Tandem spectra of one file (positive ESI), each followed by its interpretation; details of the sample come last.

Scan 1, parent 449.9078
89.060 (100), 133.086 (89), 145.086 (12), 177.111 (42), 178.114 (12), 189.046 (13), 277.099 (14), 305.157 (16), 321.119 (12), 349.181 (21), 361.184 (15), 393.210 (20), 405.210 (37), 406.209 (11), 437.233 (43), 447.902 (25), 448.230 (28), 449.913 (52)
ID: By mass alone: 145.086 C7H13O3+, 133.086 C6H13O3+, 89.060 C4H9O2+. Possible markers: 133.086 (polyethylene glycol unit), 89.060 (polyethylene glycol unit). Formula: undetermined. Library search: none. tR 4.2 min.

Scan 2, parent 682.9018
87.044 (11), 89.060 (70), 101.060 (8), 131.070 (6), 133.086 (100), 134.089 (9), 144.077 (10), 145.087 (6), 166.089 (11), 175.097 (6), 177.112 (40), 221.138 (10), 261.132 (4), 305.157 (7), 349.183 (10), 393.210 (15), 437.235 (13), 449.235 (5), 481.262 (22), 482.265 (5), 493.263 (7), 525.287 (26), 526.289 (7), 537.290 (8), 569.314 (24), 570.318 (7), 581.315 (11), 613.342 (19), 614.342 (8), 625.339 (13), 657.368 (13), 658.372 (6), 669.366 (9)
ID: By mass alone: 145.087 C7H13O3+, 144.077 C5H10N3O2+, 133.086 C6H13O3+, 101.060 C5H9O2+, 89.060 C4H9O2+, 87.044 C4H7O2+. Possible markers: 133.086 (polyethylene glycol unit), 89.060 (polyethylene glycol unit). Formula: undetermined. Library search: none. tR 4.2 min.

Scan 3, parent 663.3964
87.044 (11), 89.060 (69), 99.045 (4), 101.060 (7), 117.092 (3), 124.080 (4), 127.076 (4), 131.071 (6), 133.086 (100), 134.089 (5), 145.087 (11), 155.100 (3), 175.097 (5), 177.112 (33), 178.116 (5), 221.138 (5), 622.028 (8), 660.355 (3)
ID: Tentative formulas, best first: C33H59O13+ 0.53. If right, neutral C33H58O13, [M+H]+. Under C33H59O13+: assigned ions: 221.138 C10H21O5+, 177.112 C8H17O4+, 175.097 C8H15O4+, 145.087 C7H13O3+, 133.086 C6H13O3+, 131.071 C6H11O3+, 127.076 C7H11O2+, 101.060 C5H9O2+, 89.060 C4H9O2+, 87.044 C4H7O2+. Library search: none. tR 4.2 min.

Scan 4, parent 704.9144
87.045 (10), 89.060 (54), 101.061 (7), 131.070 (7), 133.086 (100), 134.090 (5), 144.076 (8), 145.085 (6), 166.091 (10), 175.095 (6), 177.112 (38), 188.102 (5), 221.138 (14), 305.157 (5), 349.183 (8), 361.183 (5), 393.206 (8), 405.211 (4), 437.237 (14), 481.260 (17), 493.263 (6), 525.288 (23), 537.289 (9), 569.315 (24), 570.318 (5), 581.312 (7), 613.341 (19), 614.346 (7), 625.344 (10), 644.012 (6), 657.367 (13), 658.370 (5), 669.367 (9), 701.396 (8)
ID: By mass alone: 133.086 C6H13O3+, 89.060 C4H9O2+, 87.045 C4H7O2+. Possible markers: 133.086 (polyethylene glycol unit), 89.060 (polyethylene glycol unit). Formula: undetermined. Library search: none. tR 4.2 min.

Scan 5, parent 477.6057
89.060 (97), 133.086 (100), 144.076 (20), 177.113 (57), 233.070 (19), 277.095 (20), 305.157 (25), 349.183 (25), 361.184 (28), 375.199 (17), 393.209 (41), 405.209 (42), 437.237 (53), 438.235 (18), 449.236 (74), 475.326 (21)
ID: By mass alone: 133.086 C6H13O3+, 89.060 C4H9O2+. Possible markers: 133.086 (polyethylene glycol unit), 89.060 (polyethylene glycol unit). Formula: undetermined. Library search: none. tR 4.2 min.

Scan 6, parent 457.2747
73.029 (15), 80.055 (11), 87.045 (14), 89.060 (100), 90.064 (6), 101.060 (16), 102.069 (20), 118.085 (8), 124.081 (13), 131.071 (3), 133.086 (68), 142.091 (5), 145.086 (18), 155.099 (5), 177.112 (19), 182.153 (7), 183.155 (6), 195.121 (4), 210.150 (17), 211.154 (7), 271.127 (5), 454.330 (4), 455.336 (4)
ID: By mass alone: 145.086 C7H13O3+, 133.086 C6H13O3+, 101.060 C5H9O2+, 89.060 C4H9O2+, 87.045 C4H7O2+, 73.029 C3H5O2+. Possible markers: 133.086 (polyethylene glycol unit), 89.060 (polyethylene glycol unit). Formula: undetermined. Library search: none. tR 4.2 min.

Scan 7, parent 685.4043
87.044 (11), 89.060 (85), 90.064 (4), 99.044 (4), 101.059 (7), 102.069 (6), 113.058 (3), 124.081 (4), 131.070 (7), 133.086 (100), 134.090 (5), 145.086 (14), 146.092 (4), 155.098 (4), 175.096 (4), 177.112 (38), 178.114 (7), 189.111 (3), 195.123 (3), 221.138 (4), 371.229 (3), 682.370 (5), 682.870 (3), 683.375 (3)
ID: By mass alone: 145.086 C7H13O3+, 133.086 C6H13O3+, 131.070 C6H11O3+, 89.060 C4H9O2+, 87.044 C4H7O2+. Possible markers: 133.086 (polyethylene glycol unit), 89.060 (polyethylene glycol unit). Formula: undetermined. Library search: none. tR 4.2 min.

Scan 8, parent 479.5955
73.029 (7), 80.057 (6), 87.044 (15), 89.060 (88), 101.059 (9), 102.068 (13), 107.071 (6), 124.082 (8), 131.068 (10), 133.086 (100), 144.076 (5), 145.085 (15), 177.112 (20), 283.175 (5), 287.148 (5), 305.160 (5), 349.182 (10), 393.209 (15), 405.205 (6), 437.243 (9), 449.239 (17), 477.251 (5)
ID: By mass alone: 133.086 C6H13O3+, 107.071 C4H11O3+, 89.060 C4H9O2+, 87.044 C4H7O2+. Possible markers: 133.086 (polyethylene glycol unit), 89.060 (polyethylene glycol unit). Formula: undetermined. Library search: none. tR 4.2 min.

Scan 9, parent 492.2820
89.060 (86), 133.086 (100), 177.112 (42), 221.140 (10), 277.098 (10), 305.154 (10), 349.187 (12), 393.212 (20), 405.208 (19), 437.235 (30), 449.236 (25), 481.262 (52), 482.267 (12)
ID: By mass alone: 133.086 C6H13O3+, 89.060 C4H9O2+. Possible markers: 133.086 (polyethylene glycol unit), 89.060 (polyethylene glycol unit). Formula: undetermined. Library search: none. tR 4.3 min.

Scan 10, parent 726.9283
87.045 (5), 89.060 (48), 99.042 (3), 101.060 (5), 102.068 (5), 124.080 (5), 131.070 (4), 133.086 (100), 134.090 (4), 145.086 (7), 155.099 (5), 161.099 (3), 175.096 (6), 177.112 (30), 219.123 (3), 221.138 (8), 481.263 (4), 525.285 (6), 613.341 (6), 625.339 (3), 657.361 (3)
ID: By mass alone: 145.086 C7H13O3+, 89.060 C4H9O2+. Possible markers: 89.060 (polyethylene glycol unit). Formula: undetermined. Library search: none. tR 4.3 min.

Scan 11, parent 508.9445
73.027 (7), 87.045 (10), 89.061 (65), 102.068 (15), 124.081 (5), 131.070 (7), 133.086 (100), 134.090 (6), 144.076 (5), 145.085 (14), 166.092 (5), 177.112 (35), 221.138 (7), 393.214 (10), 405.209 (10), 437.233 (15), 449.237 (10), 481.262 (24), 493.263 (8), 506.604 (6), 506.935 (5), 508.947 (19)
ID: By mass alone: 133.086 C6H13O3+, 131.070 C6H11O3+. Possible markers: 133.086 (polyethylene glycol unit). Formula: undetermined. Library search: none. tR 4.3 min.

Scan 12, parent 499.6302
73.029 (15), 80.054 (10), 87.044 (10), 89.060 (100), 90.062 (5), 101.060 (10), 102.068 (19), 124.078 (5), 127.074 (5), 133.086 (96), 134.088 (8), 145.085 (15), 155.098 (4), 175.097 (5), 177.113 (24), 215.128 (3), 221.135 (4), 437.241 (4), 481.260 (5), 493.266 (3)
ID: By mass alone: 133.086 C6H13O3+, 101.060 C5H9O2+, 89.060 C4H9O2+, 87.044 C4H7O2+. Possible markers: 133.086 (polyethylene glycol unit), 89.060 (polyethylene glycol unit). Formula: undetermined. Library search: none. tR 4.3 min.

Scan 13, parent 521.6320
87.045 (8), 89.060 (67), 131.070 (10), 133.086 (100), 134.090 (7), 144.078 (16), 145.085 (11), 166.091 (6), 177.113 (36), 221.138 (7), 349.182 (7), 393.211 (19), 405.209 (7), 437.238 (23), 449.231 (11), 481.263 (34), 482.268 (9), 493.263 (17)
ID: By mass alone: 133.086 C6H13O3+, 131.070 C6H11O3+, 89.060 C4H9O2+. Possible markers: 133.086 (polyethylene glycol unit), 89.060 (polyethylene glycol unit). Formula: undetermined. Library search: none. tR 4.3 min.

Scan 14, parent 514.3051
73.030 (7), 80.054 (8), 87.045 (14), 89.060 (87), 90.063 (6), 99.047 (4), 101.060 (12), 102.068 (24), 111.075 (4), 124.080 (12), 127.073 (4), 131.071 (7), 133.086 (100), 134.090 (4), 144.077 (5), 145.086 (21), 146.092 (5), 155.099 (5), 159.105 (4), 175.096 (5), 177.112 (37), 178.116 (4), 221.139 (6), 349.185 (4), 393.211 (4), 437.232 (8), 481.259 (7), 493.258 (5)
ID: By mass alone: 145.086 C7H13O3+, 144.077 C5H10N3O2+, 133.086 C6H13O3+, 101.060 C5H9O2+, 89.060 C4H9O2+. Possible markers: 133.086 (polyethylene glycol unit), 89.060 (polyethylene glycol unit). Formula: undetermined. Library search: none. tR 4.3 min.

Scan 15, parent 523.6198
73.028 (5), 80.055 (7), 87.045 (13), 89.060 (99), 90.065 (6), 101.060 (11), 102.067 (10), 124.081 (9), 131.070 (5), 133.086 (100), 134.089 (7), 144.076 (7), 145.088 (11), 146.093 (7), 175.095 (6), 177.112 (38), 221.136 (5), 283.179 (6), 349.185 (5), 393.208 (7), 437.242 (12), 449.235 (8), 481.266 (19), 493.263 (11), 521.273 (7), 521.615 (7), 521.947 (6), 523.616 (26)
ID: By mass alone: 101.060 C5H9O2+, 89.060 C4H9O2+, 87.045 C4H7O2+, 73.028 C3H5O2+. Possible markers: 89.060 (polyethylene glycol unit). Formula: undetermined. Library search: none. tR 4.3 min.

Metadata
Source given for the study: Marine Sediment
Instrument: impact
Sample: extract: 50% methanol; material: marine reef sediment; method: C18 RP-UHPLC, positive mode, Bruker maXis Impact
Dataset: SEED Sediment Samples Dec 2018
Keywords: Marine Sediment, Reef, Soil
